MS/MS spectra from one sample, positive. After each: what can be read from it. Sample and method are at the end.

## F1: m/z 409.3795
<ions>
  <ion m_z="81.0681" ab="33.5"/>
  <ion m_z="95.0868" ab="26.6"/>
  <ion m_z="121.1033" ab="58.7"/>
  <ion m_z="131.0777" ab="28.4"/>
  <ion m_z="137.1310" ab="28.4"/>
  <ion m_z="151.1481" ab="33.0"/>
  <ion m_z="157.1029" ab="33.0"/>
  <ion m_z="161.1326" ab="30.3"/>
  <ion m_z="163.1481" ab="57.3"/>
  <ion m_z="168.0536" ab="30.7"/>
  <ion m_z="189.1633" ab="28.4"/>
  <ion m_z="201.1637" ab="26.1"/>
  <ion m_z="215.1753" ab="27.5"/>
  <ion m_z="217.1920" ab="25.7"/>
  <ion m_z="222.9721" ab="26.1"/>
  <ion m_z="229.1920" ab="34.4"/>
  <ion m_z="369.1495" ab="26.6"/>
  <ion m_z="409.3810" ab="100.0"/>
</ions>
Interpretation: Tentative composition C30H49+. This scan alone may not settle the call. Some main peaks are unassigned, so the spectrum may be mixed. Retention time: 563 s.

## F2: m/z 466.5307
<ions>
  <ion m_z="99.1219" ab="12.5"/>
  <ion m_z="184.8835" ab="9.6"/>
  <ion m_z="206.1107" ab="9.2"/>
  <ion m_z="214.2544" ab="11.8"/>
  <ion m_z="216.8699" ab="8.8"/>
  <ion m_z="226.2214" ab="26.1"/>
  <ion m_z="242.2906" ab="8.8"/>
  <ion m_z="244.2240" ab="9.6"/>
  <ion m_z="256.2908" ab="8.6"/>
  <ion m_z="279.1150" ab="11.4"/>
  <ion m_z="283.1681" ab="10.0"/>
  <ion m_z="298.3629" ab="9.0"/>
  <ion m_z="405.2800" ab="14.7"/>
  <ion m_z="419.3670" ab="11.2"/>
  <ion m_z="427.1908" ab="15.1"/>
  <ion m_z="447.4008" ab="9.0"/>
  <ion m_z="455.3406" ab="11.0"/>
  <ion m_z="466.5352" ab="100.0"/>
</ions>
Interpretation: Tentative composition C32H68N+. This scan alone may not settle the call. Retention time: 574 s.

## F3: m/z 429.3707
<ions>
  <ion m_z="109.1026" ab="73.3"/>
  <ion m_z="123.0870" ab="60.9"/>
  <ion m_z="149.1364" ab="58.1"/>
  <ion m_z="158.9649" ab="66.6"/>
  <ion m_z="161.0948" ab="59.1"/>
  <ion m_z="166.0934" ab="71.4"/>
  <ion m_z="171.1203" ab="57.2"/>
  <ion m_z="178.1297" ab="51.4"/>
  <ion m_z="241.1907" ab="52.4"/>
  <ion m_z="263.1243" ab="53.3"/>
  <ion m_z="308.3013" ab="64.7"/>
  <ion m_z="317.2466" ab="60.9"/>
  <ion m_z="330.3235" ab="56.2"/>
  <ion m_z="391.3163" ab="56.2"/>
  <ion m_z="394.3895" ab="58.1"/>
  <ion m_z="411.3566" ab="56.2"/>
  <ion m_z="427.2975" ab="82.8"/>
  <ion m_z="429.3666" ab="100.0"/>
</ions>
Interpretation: Tentative composition C29H49O2+. Some main peaks are unassigned, so the spectrum may be mixed. Retention time: 541 s.

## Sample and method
Species: Homo sapiens
MS platform: maXis
Extract: ethanol-water (1:1)
Material: skin swab, index finger
Method: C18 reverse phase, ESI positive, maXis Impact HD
Clinical group: healthy
Project: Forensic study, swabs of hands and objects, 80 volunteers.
Tags: Forensic, Objects, Human habitat, Hands, Skin, Swab
